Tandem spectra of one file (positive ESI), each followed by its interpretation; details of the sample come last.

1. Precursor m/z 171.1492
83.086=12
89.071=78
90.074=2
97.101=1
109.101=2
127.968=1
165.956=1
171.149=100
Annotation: Likely formula C9H18N2O ([M+H]+, ion C9H19N2O+). Confidence 0.88. Observed at 0.1 min.
Peaks: 83.086 C6H11+ (C3H8N2O lost); 89.071 C3H9N2O+ (C6H10 lost); 171.149 precursor
Possible structures for C9H18N2O [M+H]+ (probability): 3-Cyclohexyl-1,1-dimethylurea, CN(C)C(=O)NC1CCCCC1 24%; 1-Cyclohexyl-3-ethylurea, CCNC(=O)NC1CCCCC1 5%; not listed 71%

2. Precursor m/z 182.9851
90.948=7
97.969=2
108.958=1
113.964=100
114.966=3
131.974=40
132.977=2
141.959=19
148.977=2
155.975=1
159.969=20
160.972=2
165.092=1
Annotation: Likely inorganic or metal-containing ion. Confidence 0.80. Observed at 0.5 min.

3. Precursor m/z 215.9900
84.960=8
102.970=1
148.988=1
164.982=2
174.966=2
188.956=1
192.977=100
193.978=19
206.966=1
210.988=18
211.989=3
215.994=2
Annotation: Likely inorganic or metal-containing ion. Confidence 0.80. Observed at 0.6 min.

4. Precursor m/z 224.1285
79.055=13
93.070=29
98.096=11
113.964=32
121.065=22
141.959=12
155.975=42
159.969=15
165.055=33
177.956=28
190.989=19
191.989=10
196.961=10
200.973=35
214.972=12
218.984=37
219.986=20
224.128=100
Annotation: Best ion formula, uncertain: C12H18NO3+. Much of the strong signal is not assigned to this ion. Observed at 0.5 min.

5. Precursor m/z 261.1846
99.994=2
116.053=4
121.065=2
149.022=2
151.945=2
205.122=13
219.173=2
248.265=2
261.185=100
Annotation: Best ion formula, uncertain: C17H25O2+. Confidence 0.67. Observed at 0.1 min.
Peaks: 121.065 C8H9O+; 205.122 C13H17O2+ (C4H8 lost); 219.173 C15H23O+ (C2H2O lost); 261.185 precursor

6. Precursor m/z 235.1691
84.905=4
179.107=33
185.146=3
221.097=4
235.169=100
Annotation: Likely formula C15H22O2 ([M+H]+, ion C15H23O2+). Confidence 0.75. Observed at 0.4 min.
Peaks: 179.107 C11H15O2+ (C4H8 lost); 235.169 precursor

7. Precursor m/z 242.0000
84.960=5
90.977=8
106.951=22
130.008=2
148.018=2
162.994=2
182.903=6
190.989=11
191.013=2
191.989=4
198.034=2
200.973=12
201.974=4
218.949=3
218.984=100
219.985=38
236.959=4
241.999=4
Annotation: Likely inorganic or metal-containing ion. Confidence 0.80. Observed at 0.6 min.

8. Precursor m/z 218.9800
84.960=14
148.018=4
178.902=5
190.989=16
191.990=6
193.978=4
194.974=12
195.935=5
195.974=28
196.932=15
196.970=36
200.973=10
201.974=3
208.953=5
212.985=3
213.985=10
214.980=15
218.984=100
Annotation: Likely inorganic or metal-containing ion. Confidence 0.80. Observed at 0.6 min.

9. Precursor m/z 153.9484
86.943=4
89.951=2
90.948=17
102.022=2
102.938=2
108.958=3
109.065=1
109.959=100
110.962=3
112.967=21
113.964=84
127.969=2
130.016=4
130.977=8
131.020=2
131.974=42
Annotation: Likely inorganic or metal-containing ion. Confidence 0.80. Observed at 0.6 min.

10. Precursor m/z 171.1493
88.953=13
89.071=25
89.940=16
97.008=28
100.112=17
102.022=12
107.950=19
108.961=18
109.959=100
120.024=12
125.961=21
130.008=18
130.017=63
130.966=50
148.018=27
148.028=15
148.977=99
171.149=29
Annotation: Best ion formula, uncertain: C9H19N2O+. This scan alone may not settle the call. Much of the strong signal is not assigned to this ion. Observed at 0.6 min.

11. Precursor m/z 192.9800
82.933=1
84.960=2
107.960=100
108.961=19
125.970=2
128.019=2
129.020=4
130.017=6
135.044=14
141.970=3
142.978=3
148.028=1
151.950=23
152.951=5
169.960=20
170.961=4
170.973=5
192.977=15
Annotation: Likely inorganic or metal-containing ion. Confidence 0.80. Observed at 0.6 min.

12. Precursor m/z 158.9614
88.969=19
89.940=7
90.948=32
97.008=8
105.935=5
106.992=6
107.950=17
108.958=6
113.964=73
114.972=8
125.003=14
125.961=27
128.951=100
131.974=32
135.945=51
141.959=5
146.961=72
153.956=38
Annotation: Likely inorganic or metal-containing ion. Confidence 0.80. Observed at 0.5 min.

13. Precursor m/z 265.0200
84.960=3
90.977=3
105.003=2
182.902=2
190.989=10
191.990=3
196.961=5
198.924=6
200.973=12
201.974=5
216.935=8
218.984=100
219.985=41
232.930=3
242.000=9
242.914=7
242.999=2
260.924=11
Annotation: Likely inorganic or metal-containing ion. Confidence 0.80. Observed at 0.6 min.

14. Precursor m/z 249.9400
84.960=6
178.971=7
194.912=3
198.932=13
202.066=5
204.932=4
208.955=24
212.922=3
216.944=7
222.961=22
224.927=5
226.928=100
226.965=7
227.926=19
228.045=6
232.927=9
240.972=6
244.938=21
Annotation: Likely inorganic or metal-containing ion. Confidence 0.80. Observed at 0.6 min.

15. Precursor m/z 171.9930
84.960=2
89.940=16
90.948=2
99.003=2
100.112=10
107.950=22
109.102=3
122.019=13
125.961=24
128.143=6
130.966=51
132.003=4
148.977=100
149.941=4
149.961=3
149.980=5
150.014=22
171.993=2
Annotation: Likely inorganic or metal-containing ion. Confidence 0.80. Observed at 0.5 min.

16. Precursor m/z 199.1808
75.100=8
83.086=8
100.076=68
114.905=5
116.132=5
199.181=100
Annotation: Likely formula C11H22N2O ([M+H]+, ion C11H23N2O+). Confidence 0.89. Observed at 0.1 min.
Peaks: 83.086 C6H11+; 100.076 C5H10NO+ (C6H13N lost); 199.181 precursor
Possible structures for C11H22N2O [M+H]+ (probability): O=CNCCCCNC1CCCCC1 (in silico) 5%; 5-(cyclohexylamino)pentanamide, NC(=O)CCCCNC1CCCCC1 3%; N-[3-(cyclohexylamino)propyl]acetamide, CC(=O)NCCCNC1CCCCC1 (in silico) 3%; not listed 89%

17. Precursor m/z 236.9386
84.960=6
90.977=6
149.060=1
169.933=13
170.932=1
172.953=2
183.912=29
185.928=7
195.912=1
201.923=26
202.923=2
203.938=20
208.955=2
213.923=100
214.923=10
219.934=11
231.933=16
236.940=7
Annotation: Likely inorganic or metal-containing ion. Confidence 0.80. Observed at 0.5 min.

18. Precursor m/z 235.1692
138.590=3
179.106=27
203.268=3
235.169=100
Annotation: Likely formula C15H22O2 ([M+H]+, ion C15H23O2+). This scan alone may not settle the call. Confidence 0.84. Observed at 0.1 min.
Peaks: 179.106 C11H15O2+ (C4H8 lost); 235.169 precursor

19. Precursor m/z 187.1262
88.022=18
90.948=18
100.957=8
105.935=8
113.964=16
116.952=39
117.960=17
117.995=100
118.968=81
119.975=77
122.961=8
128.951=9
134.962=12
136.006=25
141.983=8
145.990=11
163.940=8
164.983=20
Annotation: The ion is C9H19N2S+. This scan alone may not settle the call. Much of the strong signal is not assigned to this ion. Observed at 0.5 min.

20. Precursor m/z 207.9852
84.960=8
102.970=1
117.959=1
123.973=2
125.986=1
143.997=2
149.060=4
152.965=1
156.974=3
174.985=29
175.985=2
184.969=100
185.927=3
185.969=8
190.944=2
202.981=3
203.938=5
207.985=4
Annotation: Likely inorganic or metal-containing ion. Confidence 0.80. Observed at 0.5 min.

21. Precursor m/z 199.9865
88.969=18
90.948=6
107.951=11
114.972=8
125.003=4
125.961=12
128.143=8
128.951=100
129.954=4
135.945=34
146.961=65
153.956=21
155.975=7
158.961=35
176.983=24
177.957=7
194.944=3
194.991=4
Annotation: Likely inorganic or metal-containing ion. Confidence 0.80. Observed at 0.5 min.

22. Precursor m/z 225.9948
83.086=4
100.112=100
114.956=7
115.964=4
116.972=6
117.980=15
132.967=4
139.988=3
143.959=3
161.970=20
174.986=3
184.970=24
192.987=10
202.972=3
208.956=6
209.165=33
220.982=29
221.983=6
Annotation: Likely inorganic or metal-containing ion. Confidence 0.65. Observed at 0.6 min.

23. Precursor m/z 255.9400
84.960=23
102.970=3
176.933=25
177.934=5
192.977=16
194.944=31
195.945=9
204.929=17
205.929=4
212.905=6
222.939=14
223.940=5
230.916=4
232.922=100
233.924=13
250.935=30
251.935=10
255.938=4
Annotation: Likely inorganic or metal-containing ion. Confidence 0.80. Observed at 0.6 min.

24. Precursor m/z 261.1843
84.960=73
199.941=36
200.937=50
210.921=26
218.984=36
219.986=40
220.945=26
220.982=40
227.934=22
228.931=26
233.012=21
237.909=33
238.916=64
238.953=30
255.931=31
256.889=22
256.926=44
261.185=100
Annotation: Best ion formula, uncertain: C17H25O2+. This scan alone may not settle the call. Much of the strong signal is not assigned to this ion. Observed at 0.6 min.

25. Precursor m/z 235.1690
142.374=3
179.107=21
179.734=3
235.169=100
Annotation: Likely formula C15H22O2 ([M+H]+, ion C15H23O2+). This scan alone may not settle the call. Confidence 0.76. Observed at 0.3 min.
Peaks: 179.107 C11H15O2+ (C4H8 lost); 235.169 precursor
Possible structures for C15H22O2 [M+H]+ (probability): 5-methoxy-2,3,4-trimethyl-6-(3-methylbut-2-enyl)phenol, COc1c(C)c(C)c(C)c(O)c1CC=C(C)C 15%; not listed 85%

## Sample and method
Source given for the study: environmental samples
Mass spectrometer: Q Exactive
Preparation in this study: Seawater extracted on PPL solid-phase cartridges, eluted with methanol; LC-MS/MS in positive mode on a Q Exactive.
Material: seawater dissolved organic matter
Extract: PPL solid-phase extraction
Method: positive mode
Data set: Marine DOM Hawaii K-Bay Survey
